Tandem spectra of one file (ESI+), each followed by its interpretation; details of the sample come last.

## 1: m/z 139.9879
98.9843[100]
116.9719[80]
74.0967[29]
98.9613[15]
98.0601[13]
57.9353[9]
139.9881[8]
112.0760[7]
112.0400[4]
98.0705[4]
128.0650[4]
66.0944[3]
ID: Reads as inorganic or metal-containing ion. (p = 0.80). Eluted at 10.0 min.

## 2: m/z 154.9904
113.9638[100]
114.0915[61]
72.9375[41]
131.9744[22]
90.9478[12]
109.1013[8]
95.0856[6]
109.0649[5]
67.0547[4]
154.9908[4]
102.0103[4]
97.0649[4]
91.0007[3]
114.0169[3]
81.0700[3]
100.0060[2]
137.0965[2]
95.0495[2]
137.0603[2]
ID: Probably not a sample metabolite as such: iron adduct ion, FeC4H7N2O+. (p = 0.96). Eluted at 9.6 min.

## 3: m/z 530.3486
133.1013[100] "C10H13+"
149.0962[23] "C10H13O+"
171.1015[18] "C9H15O3+"
189.1120[12] "C9H17O4+"
153.0910[8] "C9H13O2+"
85.0651[8] "C5H9O+"
57.0705[7] "C4H9+"
111.0806[5] "C7H11O+"
91.0543[5] "C7H7+"
127.0750[5] "C7H11O2+"
147.0807[3]
79.0546[3]
69.0704[3]
291.7565[3]
127.1271[3]
133.8587[3]
69.0337[3]
205.0757[3]
93.0703[3]
62.9231[2]
54.0192[2]
ID: Ion C31H48NO6+, likely [M+NH4]+ of C31H44O6; structure open. Class: Benzene and substituted derivatives. (p = 0.89). Eluted at 9.8 min.

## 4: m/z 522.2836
337.2740[100] "C21H37O3+"
88.0394[91] "C3H6NO2+"
106.0501[59] "C3H8NO3+"
155.0107[26] "C3H8O5P+"
81.0701[21] "C6H9+"
95.0856[17] "C7H11+"
263.2375[16] "C18H31O+"
98.9842[14] "H4O4P+"
67.0547[14] "C5H7+"
173.0213[12] "C3H10O6P+"
119.0490[12] "C8H7O+"
69.0702[12] "C5H9+"
109.1012[11] "C8H13+"
245.2272[10] "C18H29+"
83.0857[8] "C6H11+"
123.1170[8] "C9H15+"
60.0448[8] "C2H6NO+"
93.0699[7] "C7H9+"
350.2678[6]
151.1482[5] "C11H19+"
121.1017[5] "C9H13+"
97.1014[5] "C7H13+"
282.1729[5]
218.0883[4]
57.0342[4] "C3H5O+"
79.0550[4]
55.0548[4]
56.9840[4]
ID: A weak lead: LPS 18:2, C24H44NO9P, [M+H]+. (p = 0.65). Eluted at 9.4 min.

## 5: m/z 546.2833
88.0394[100] "C3H6NO2+"
106.0500[59] "C3H8NO3+"
361.2738[31] "C23H37O3+"
98.9843[25] "H4O4P+"
119.0857[20] "C9H11+"
81.0701[17] "C6H9+"
60.0449[16] "C2H6NO+"
67.0546[16] "C5H7+"
133.1012[16] "C10H13+"
93.0700[15] "C7H9+"
91.0543[15] "C7H7+"
79.0545[15] "C6H7+"
287.2375[15] "C20H31O+"
269.2266[14] "C20H29+"
105.0701[14] "C8H9+"
203.1799[14] "C15H23+"
89.0598[13] "C4H9O2+"
173.0213[13] "C3H10O6P+"
95.0855[12] "C7H11+"
155.0102[12] "C3H8O5P+"
171.1168[9] "C13H15+"
121.1012[9] "C9H13+"
131.0857[9] "C10H11+"
107.0855[8] "C8H11+"
133.0862[8] "C6H13O3+"
147.1167[8] "C11H15+"
145.1014[8] "C11H13+"
69.0703[8] "C5H9+"
ID: A weak lead: LPS 20:4, C26H44NO9P, [M+H]+. (p = 0.58). Eluted at 9.4 min.

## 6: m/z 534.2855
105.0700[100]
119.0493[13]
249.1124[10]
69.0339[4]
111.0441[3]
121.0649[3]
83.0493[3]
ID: Tentative formulas, best first: C32H40NO6+, score 0.84. If C32H40NO6+: assigned ions: 249.1124 C14H17O4+, 119.0493 C8H7O+, 105.0700 C8H9+. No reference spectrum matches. Eluted at 9.9 min.

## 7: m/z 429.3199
69.0339[100] "C4H5O+"
129.0547[90] "C6H9O3+"
83.0494[43] "C5H7O+"
111.0442[40] "C6H7O2+"
81.0338[25] "C5H5O+"
411.3117[25] "C24H43O5+ (loss of H2O)"
147.0654[24] "C6H11O4+"
95.0856[23] "C7H11+"
121.1012[22] "C9H13+"
81.0701[22] "C6H9+"
83.0858[22] "C6H11+"
135.1168[19] "C10H15+"
69.0703[17] "C5H9+"
97.1012[16] "C7H13+"
99.0440[16] "C5H7O2+"
265.2522[15] "C18H33O+"
85.0286[13] "C4H5O2+"
109.1013[12] "C8H13+"
67.0546[12] "C5H7+"
57.0340[11] "C3H5O+"
55.0548[11] "C4H7+"
247.2427[10] "C18H31+"
87.0443[9] "C4H7O2+"
388.2469[8]
61.0289[8] "C2H5O2+"
149.1331[8] "C11H17+"
57.0704[7] "C4H9+"
93.0700[7] "C7H9+"
ID: [M+H]+ of C24H44O6; a weak lead is Sorbitan monooleate, CCCCCCCCC=CCCCCCCCC(=O)OCC(O)C1OCC(O)C1O or something close to it. Class: Fatty Acyls. (p = 0.65). Eluted at 9.9 min.
Ranked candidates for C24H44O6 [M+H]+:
Sorbitan monooleate, CCCCCCCCC=CCCCCCCCC(=O)OCC(O)C1OCC(O)C1O: 65%
CCCCCCCCC=CCCCCCCCC(=O)OC(CO)C1OCC(O)C1O: 5%
none of these: 30%

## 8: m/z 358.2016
172.0606[100] "C7H10NO4+"
91.0544[67] "C7H7+"
149.0235[66] "C8H5O3+"
102.0552[50] "C4H8NO2+"
158.1176[40] "C8H16NO2+"
228.1238[35] "C11H18NO4+"
284.1859[21]
100.0390[17] "C4H6NO2+"
218.1400[15]
84.0445[12] "C4H6NO+"
55.0184[11] "C3H3O+"
71.0859[10] "C5H11+"
154.0499[10] "C7H8NO3+"
57.0705[9] "C4H9+"
205.0871[8] "C12H13O3+"
330.2654[8]
91.8883[7]
107.0861[7] "C8H11+"
81.0699[7] "C6H9+"
117.1466[6]
50.0483[5]
ID: Ion formula probably C21H28NO4+. (p = 0.89). Eluted at 9.4 min.

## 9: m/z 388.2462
388.2461[100] "C21H35NNaO4+ (precursor)"
105.0701[25] "C8H9+"
194.1180[17] "C11H16NO2+"
106.0734[15]
276.1219[13]
176.1071[7] "C11H14NO+"
121.1014[4] "C9H13+"
212.1286[4] "C11H18NO3+"
148.1123[3] "C10H14N+"
149.0964[3] "C10H13O+"
134.0964[3] "C9H12N+"
167.1071[3] "C10H15O2+"
57.0705[3] "C4H9+"
328.2233[2]
216.0996[2] "C11H15NNaO2+"
166.1235[2] "C10H16NO+"
199.0968[2] "C10H15O4+"
95.0858[2] "C7H11+"
91.0550[2] "C7H7+"
311.7441[2]
126.8385[2]
67.0548[2] "C5H7+"
161.9254[1]
ID: Ion formula probably C21H35NNaO4+. (p = 0.59). Eluted at 9.9 min.

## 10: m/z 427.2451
427.2458[100] "C24H36NaO5+ (precursor)"
95.0856[14] "C7H11+"
167.1046[13] "C8H16NaO2+"
57.0704[11] "C4H9+"
109.1013[10] "C8H13+"
81.0701[9] "C6H9+"
87.0443[9] "C4H7O2+"
111.0441[9] "C6H7O2+"
67.0546[8] "C5H7+"
101.0595[8] "C5H9O2+"
71.0859[8] "C5H11+"
315.1230[8]
69.0702[8] "C5H9+"
129.0544[7] "C6H9O3+"
301.1408[6] "C16H22NaO4+"
83.0494[5] "C5H7O+"
189.0154[5] "C8H6NaO4+"
115.0389[5] "C5H7O3+"
85.1014[5] "C6H13+"
303.1509[5]
343.9195[4]
387.1006[4]
83.0857[4] "C6H11+"
97.1014[4] "C7H13+"
135.1171[4] "C10H15+"
55.0547[4] "C4H7+"
130.0371[4]
96.9222[4]
ID: Ion formula probably C24H36NaO5+. A better scan would help confirm this. (p = 0.68). Eluted at 10.0 min.

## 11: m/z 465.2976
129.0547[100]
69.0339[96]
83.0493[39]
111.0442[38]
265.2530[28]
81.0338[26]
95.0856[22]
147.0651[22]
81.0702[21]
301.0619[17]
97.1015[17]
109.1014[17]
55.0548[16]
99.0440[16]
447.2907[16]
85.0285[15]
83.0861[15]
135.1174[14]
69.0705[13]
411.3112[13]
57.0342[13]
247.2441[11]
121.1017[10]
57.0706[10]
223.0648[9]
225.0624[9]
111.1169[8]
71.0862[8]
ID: Tentative formulas, best first: C23H46O7P+, score 0.80; C25H41N2O6+, score 0.10. The first would be C23H45O7P as [M+H]+. If C23H46O7P+: peaks explained: 265.2530 C18H33O+, 147.0651 C6H11O4+, 135.1174 C10H15+, 129.0547 C6H9O3+, 121.1017 C9H13+, 111.1169 C8H15+, 111.0442 C6H7O2+, 109.1014 C8H13+, 99.0440 C5H7O2+, 97.1015 C7H13+, 95.0856 C7H11+, 85.0285 C4H5O2+, 83.0861 C6H11+, 83.0493 C5H7O+, 81.0702 C6H9+, 81.0338 C5H5O+, 71.0862 C5H11+, 69.0705 C5H9+, 69.0339 C4H5O+, 57.0706 C4H9+, 57.0342 C3H5O+, 55.0548 C4H7+. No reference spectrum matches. Eluted at 10.0 min.

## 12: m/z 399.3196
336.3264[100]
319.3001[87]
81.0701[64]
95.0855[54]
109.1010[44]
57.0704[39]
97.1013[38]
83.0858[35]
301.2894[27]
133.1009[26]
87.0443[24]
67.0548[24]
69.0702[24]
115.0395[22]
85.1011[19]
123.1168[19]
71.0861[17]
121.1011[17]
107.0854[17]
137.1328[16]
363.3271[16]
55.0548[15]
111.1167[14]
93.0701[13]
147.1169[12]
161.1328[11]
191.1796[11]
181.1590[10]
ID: Low-mass fragments fit 161.1328 C12H17+, 147.1169 C11H15+, 137.1328 C10H17+, 133.1009 C10H13+, 123.1168 C9H15+, 121.1011 C9H13+, 115.0395 C5H7O3+, 111.1167 C8H15+, 109.1010 C8H13+, 107.0854 C8H11+, 97.1013 C7H13+, 95.0855 C7H11+, 93.0701 C7H9+, 87.0443 C4H7O2+, 85.1011 C6H13+, 83.0858 C6H11+, 81.0701 C6H9+, 71.0861 C5H11+, 69.0702 C5H9+, 67.0548 C5H7+, 57.0704 C4H9+. No confident formula. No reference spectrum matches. Eluted at 9.7 min.

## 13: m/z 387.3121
75.0444[100] "C3H7O2+"
57.0340[90] "C3H5O+"
95.0855[55] "C7H11+"
71.0859[54] "C5H11+"
57.0704[54] "C4H9+"
109.1016[42] "C8H13+"
83.0857[35] "C6H11+"
81.0703[32] "C6H9+"
131.0706[22] "C6H11O3+"
69.0703[21] "C5H9+"
85.1014[21] "C6H13+"
123.1170[19] "C9H15+"
239.2372[17] "C16H31O+"
97.1014[16] "C7H13+"
351.2509[12]
67.0545[12] "C5H7+"
87.0442[11] "C4H7O2+"
112.0993[10]
387.3111[10] "C22H43O5+ (precursor)"
55.0548[10] "C4H7+"
105.0702[9] "C8H9+"
91.8891[8]
117.1005[7]
383.0724[7]
51.9940[6]
133.9928[6]
135.1074[6]
120.8835[6]
ID: Ion C22H43O5+, likely [M+H]+ of C22H42O5; structure open. (p = 0.84). Eluted at 9.7 min.

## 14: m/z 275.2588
89.0599[100]
57.0704[75] "C4H9+"
107.0704[69] "C4H11O3+"
71.0859[56] "C5H11+"
85.1014[46] "C6H13+"
59.0497[18] "C3H7O+"
257.1906[3]
111.0263[3]
142.9835[2]
66.0454[2]
52.9106[2]
ID: Likely 2-(2-dodecoxyethoxy)ethanol, CCCCCCCCCCCCOCCOCCO or a close isomer (C16H34O3, [M+H]+). Class: Organooxygen compounds. (p = 0.77). Eluted at 9.6 min.
Ranked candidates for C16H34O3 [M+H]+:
2-(2-dodecoxyethoxy)ethanol, CCCCCCCCCCCCOCCOCCO: 77%
none of these: 23%

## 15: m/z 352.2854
275.2012[100] "C18H27O2+ (loss of C3H11NO)"
307.2274[39] "C19H31O3+ (loss of C2H7N)"
257.1897[27] "C18H25O+ (loss of C3H13NO2)"
229.1955[20]
311.2550[18]
173.1336[14] "C13H17+"
81.0704[13] "C6H9+"
95.0859[12] "C7H11+"
142.1597[9] "C9H20N+"
109.1018[8] "C8H13+"
187.1484[7] "C14H19+"
335.2956[7]
247.2073[7]
135.1169[6] "C10H15+"
159.1169[6] "C12H15+"
93.0699[5] "C7H9+"
149.1331[5] "C11H17+"
239.1799[5] "C18H23+"
147.1186[5]
69.0705[4] "C5H9+"
210.1867[4]
91.8865[4]
107.0858[4]
133.1010[4]
161.1324[4]
163.1136[4]
333.0377[4]
57.0706[4]
ID: Ion formula probably C21H38NO3+. (p = 0.88). Eluted at 9.8 min.

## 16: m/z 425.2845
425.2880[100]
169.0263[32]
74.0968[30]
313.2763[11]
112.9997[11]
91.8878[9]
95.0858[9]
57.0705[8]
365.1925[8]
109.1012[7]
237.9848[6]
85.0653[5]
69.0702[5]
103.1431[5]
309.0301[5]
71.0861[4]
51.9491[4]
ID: Low-mass fragments fit 109.1012 C8H13+, 95.0858 C7H11+, 85.0653 C5H9O+, 74.0968 C4H12N+, 71.0861 C5H11+, 69.0702 C5H9+, 57.0705 C4H9+. No confident formula. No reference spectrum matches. Eluted at 9.9 min.

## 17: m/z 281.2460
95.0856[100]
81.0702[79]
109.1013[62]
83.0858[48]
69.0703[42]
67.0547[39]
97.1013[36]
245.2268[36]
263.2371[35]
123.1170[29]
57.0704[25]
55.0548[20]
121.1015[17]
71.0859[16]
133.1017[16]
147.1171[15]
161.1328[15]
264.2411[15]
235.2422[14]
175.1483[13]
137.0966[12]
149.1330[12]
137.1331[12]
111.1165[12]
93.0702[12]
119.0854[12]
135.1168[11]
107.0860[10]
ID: Low-mass fragments fit 137.0966 C9H13O+, 135.1168 C10H15+, 123.1170 C9H15+, 121.1015 C9H13+, 111.1165 C8H15+, 109.1013 C8H13+, 107.0860 C8H11+, 97.1013 C7H13+, 95.0856 C7H11+, 93.0702 C7H9+, 83.0858 C6H11+, 81.0702 C6H9+, 71.0859 C5H11+, 69.0703 C5H9+, 67.0547 C5H7+, 57.0704 C4H9+, 55.0548 C4H7+. No confident formula. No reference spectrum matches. Eluted at 9.9 min.

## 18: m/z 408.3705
89.0599[100]
363.3104[84] "C20H43O5+ (loss of C2H7N)"
133.0860[56]
195.1230[33] "C8H19O5+"
57.0704[32] "C4H9+"
71.0859[23] "C5H11+"
408.3680[14] "C22H50NO5+ (precursor)"
85.1015[11] "C6H13+"
181.8593[8]
362.0411[8]
177.1120[8]
99.0808[7] "C6H11O+"
357.3249[7]
121.0361[6]
91.8903[6]
ID: [M+NH4]+ of C22H46O5; a weak lead is 2-[2-[2-(2-tetradecoxyethoxy)ethoxy]ethoxy]ethanol, CCCCCCCCCCCCCCOCCOCCOCCOCCO or something close to it. Class: Organooxygen compounds. (p = 0.70). Eluted at 9.6 min.
Ranked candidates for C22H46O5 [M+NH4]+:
2-[2-[2-(2-tetradecoxyethoxy)ethoxy]ethoxy]ethanol, CCCCCCCCCCCCCCOCCOCCOCCOCCO: 70%
none of these: 30%

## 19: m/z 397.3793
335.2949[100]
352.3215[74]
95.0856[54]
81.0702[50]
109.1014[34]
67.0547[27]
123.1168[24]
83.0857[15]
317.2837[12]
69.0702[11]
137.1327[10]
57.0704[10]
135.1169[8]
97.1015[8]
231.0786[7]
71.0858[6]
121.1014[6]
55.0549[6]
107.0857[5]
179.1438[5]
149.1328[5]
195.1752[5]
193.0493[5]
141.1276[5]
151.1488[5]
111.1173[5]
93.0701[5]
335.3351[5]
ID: Neutral losses: C2H7N to 352.3215. Low-mass fragments fit 149.1328 C11H17+, 137.1327 C10H17+, 135.1169 C10H15+, 123.1168 C9H15+, 121.1014 C9H13+, 109.1014 C8H13+, 107.0857 C8H11+, 97.1015 C7H13+, 95.0856 C7H11+, 83.0857 C6H11+, 81.0702 C6H9+, 71.0858 C5H11+, 69.0702 C5H9+, 67.0547 C5H7+, 57.0704 C4H9+. Tentative formulas, best first: C24H49N2O2+, score 0.41. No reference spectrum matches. Eluted at 9.9 min.

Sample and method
Organism or sample type: Mus musculus
Instrument: Q Exactive
Preparation in this study: Microflow LC on a Q Exactive.
Study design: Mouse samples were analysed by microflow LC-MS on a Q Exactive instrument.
Method: microflow LC, Q Exactive
Project: 07192021 samples QE data
